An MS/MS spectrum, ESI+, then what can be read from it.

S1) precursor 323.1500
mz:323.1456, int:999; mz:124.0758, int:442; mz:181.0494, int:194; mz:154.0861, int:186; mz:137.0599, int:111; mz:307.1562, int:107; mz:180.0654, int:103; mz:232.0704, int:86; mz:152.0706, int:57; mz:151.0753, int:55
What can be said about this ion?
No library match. Tentative formulas, best first: C18H19N4O2+ (score 0.55, explains 84%). Top candidate: [M+H]+ of C18H18N4O2. If C18H19N4O2+: assigned ions: 154.0861 C8H12NO2+, 152.0706 C8H10NO2+, 151.0753 C9H11O2+, 137.0599 C8H9O2+, 124.0758 C7H10NO+. Retention time: 122 s.

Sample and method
Source: Homo sapiens
Instrument: Q Exactive
Preparation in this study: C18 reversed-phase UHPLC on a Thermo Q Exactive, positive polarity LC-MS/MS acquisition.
Material: feces
Method: C18 RP-UHPLC, positive mode, Q Exactive
Study: ONR HumanStudy
Tags: Sleep
